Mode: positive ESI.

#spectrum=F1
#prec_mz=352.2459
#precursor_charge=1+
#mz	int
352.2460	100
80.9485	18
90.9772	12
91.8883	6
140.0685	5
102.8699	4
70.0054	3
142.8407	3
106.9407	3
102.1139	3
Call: The ion is C18H35NNaO4+. Another ion of the same compound would help confirm this. Retention time: 232 s.

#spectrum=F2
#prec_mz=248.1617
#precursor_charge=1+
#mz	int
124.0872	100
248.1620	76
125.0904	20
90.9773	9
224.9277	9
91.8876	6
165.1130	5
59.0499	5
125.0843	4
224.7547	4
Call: Ion formula probably C13H23NNaO2+. Another ion of the same compound would help confirm this. Retention time: 236 s.

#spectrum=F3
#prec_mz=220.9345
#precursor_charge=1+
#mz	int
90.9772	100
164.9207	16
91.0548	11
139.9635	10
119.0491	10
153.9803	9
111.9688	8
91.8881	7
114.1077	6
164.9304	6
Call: Likely inorganic or metal-containing ion. Estimated probability 0.80. Retention time: 236 s.

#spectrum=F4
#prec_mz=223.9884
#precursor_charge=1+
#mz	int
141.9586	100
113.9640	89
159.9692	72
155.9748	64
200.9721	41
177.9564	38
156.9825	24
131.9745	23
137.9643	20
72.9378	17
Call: Likely inorganic or metal-containing ion. Estimated probability 0.80. Retention time: 237 s.

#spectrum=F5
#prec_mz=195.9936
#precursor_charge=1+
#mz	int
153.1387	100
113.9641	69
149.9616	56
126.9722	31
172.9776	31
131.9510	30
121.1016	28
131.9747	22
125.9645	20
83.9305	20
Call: Likely inorganic or metal-containing ion. Estimated probability 0.80. Retention time: 238 s.

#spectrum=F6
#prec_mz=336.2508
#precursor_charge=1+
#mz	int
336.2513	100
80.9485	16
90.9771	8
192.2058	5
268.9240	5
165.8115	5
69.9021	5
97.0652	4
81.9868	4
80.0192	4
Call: The ion is C18H35NNaO3+. Another ion of the same compound would help confirm this. Retention time: 239 s.

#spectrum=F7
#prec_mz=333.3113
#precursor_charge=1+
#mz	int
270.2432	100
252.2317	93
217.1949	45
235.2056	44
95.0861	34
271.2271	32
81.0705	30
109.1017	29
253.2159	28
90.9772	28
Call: Low-mass fragments fit 109.1017 C8H13+, 95.0861 C7H11+, 81.0705 C6H9+. Retention time: 240 s.

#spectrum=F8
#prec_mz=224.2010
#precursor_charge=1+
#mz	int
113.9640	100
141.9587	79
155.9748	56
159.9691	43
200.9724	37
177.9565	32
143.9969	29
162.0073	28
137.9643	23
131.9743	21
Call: Ion formula probably C14H26NO+. Some main peaks are unassigned, so the spectrum may be mixed. Retention time: 240 s.

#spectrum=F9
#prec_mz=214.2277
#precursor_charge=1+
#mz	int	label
100.1126	100	C6H14N+ (C6H14N2 lost)
57.0707	53	C4H9+ (C8H19N3 lost)
169.1700	41	C10H21N2+ (C2H7N lost)
72.0815	39	C4H10N+ (C8H18N2 lost)
95.0861	36	C7H11+ (C5H17N3 lost)
214.2277	29	C12H28N3+ precursor
176.1467	28
149.9404	27
98.0969	26	C6H12N+ (C6H16N2 lost)
155.1431	23
Call: Ion formula probably C12H28N3+. Estimated probability 0.57. Retention time: 240 s.

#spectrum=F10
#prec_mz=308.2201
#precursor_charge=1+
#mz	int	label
308.2196	100	C16H31NNaO3+ precursor
194.1154	46	C9H17NNaO2+ (C7H14O lost)
208.1310	13	C10H19NNaO2+ (C6H12O lost)
90.9775	5
275.2007	5
193.8672	5
91.8883	5
291.1949	4
195.1184	4
109.1015	4	C8H13+ (C8H18NNaO3 lost)
Call: Ion formula probably C16H31NNaO3+. This scan alone may not settle the call. Estimated probability 0.80. Retention time: 242 s.
Possible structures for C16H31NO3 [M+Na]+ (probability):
- Gly-C14:0, CCCCCCCCCCCCCC(=O)NCC(=O)O: 0.13
- none of these: 0.87

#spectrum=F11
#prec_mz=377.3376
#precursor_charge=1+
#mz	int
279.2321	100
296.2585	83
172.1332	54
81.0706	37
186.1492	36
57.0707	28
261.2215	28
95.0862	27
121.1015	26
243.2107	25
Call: Low-mass fragments fit 172.1332 C9H18NO2+, 121.1015 C9H13+. Retention time: 243 s.

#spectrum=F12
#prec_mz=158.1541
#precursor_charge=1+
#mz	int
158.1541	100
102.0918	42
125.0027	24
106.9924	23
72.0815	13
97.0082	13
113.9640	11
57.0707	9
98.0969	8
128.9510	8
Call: The ion is C9H20NO+. Retention time: 244 s.

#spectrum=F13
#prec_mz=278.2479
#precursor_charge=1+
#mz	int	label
80.9485	100
95.0860	56	C7H11+ (C11H21NO lost)
81.0706	49	C6H9+ (C12H23NO lost)
121.1017	32	C9H13+ (C9H19NO lost)
67.0551	31	C5H7+
261.2220	27	C18H29O+ (NH3 lost)
90.9773	23
109.1018	23	C8H13+ (C10H19NO lost)
93.0706	22	C7H9+ (C11H23NO lost)
107.0862	21	C8H11+ (C10H21NO lost)
Call: The ion is C18H32NO+. Estimated probability 0.96. Retention time: 244 s.

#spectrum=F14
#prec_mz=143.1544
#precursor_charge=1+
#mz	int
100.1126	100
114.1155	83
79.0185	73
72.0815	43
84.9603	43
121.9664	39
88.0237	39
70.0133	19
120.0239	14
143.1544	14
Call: Likely formula C8H18N2 ([M+H]+, ion C8H19N2+). Some main peaks are unassigned, so the spectrum may be mixed. Retention time: 246 s.

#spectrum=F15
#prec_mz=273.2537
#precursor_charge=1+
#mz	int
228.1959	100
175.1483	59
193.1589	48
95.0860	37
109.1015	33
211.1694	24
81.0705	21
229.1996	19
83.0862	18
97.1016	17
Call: Tentative formulas, best first: C15H33N2O2+ (score 0.25, explains 50%). Losses from the precursor: C2H7N to 228.1959. Low-mass fragments fit 109.1015 C8H13+, 97.1016 C7H13+, 83.0862 C6H11+. Retention time: 246 s.

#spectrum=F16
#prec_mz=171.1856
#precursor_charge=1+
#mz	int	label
100.1126	100	C6H14N+ (C4H9N lost)
142.1466	43
109.1016	42
67.0550	21	C5H7+ (C5H16N2 lost)
113.1077	13	C6H13N2+ (C4H10 lost)
72.0815	11	C4H10N+ (C6H13N lost)
171.1856	10	C10H23N2+ precursor
86.0970	8	C5H12N+ (C5H11N lost)
155.1066	7
128.1436	7	C8H18N+ (C2H5N lost)
Call: Likely formula C10H22N2 ([M+H]+, ion C10H23N2+). Estimated probability 0.85. Retention time: 247 s.

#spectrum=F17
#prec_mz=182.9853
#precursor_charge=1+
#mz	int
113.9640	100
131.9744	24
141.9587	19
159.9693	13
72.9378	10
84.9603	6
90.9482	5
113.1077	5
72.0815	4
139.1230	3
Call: Likely inorganic or metal-containing ion. Estimated probability 0.80. Retention time: 247 s.

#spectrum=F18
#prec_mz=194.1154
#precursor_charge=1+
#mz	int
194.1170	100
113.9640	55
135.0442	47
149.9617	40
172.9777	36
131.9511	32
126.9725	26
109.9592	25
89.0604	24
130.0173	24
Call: Likely inorganic or metal-containing ion. This scan alone may not settle the call. Estimated probability 0.78. Retention time: 248 s.

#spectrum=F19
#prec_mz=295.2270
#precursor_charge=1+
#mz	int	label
57.0707	100	C4H9+
81.0705	82	C6H9+
90.9772	75
135.1169	73	C10H15+ (C8H16O3 lost)
95.0860	71	C7H11+
279.2322	66
121.1014	60	C9H13+ (C9H18O3 lost)
93.0704	55	C7H9+
67.0549	52	C5H7+
109.1015	51	C8H13+ (C10H18O3 lost)
Call: Likely formula C18H30O3 ([M+H]+, ion C18H31O3+). Estimated probability 0.81. Retention time: 248 s.

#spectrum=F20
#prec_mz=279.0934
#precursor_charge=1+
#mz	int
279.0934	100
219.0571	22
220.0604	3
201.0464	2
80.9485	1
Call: Ion formula probably C18H16OP+. Retention time: 250 s.

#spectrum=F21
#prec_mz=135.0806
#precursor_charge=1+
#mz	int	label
107.0860	100	C8H11+ (CO lost)
91.0548	16	C7H7+ (C2H4O lost)
72.0815	10
109.0652	9	C7H9O+ (C2H2 lost)
108.0893	9
135.0804	9	C9H11O+ precursor
71.0298	8
81.0706	8	C6H9+ (C3H2O lost)
105.0704	8	C8H9+ (CH2O lost)
79.0550	7	C6H7+ (C3H4O lost)
Call: Likely formula C9H10O ([M+H]+, ion C9H11O+). Class: Benzene and substituted derivatives. Estimated probability 0.86. Retention time: 250 s.
Possible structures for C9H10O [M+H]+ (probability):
- 3,4-Dimethylbenzaldehyde, Cc1ccc(C=O)cc1C: 0.15
- 2,4-Dimethylbenzaldehyde, Cc1ccc(C=O)c(C)c1: 0.07
- 3,5-Dimethylbenzaldehyde, Cc1cc(C)cc(C=O)c1: 0.04
- none of these: 0.74

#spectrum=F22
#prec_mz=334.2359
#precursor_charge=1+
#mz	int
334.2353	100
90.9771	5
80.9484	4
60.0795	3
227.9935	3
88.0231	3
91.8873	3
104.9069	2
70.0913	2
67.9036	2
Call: Ion formula probably C18H33NNaO3+. This scan alone may not settle the call. Retention time: 251 s.

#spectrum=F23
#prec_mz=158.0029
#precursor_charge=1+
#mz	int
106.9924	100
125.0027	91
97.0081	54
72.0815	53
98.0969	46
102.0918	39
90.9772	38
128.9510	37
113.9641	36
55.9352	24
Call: No confident match or formula. Retention time: 252 s.

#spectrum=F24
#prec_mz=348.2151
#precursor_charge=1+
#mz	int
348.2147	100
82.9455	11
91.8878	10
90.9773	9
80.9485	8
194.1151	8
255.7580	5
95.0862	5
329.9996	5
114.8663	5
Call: Ion formula probably C18H31NNaO4+. This scan alone may not settle the call. Retention time: 252 s.

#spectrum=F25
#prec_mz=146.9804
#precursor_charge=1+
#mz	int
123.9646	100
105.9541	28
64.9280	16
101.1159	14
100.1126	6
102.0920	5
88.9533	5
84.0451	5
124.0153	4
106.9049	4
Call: Likely inorganic or metal-containing ion. Estimated probability 0.80. Retention time: 256 s.

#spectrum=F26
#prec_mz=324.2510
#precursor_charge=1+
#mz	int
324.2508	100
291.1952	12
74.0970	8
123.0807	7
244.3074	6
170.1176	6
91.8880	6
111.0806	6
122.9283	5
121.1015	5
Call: Ion formula probably C17H35NNaO3+. Another ion of the same compound would help confirm this. Retention time: 258 s.

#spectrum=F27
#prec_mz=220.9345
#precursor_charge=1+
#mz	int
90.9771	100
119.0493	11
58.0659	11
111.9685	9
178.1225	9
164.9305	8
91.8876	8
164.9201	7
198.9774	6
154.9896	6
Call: Likely inorganic or metal-containing ion. Estimated probability 0.80. Retention time: 259 s.

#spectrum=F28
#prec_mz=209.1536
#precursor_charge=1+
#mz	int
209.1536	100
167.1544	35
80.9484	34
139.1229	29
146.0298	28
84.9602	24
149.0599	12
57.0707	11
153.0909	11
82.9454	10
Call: Losses from the precursor: C4H8 to 153.0909. Low-mass fragments fit 167.1544 C10H19N2+, 139.1229 C8H15N2+. Retention time: 259 s.

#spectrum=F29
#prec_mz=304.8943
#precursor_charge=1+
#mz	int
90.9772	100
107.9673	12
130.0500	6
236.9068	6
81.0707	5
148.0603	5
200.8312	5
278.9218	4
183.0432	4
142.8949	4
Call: Likely inorganic or metal-containing ion. This scan alone may not settle the call. Estimated probability 0.68. Retention time: 261 s.

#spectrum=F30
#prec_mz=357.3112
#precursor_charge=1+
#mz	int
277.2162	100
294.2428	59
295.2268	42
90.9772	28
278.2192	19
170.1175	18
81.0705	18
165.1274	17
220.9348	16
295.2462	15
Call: Ion formula probably C20H41N2O3+. Another ion of the same compound would help confirm this. Some main peaks are unassigned, so the spectrum may be mixed. Retention time: 262 s.

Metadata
Mass spectrometer: Q Exactive
Study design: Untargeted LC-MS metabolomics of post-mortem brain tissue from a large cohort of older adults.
Run type: blank
Title: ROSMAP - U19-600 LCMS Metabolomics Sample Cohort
Keywords: brain
Accession: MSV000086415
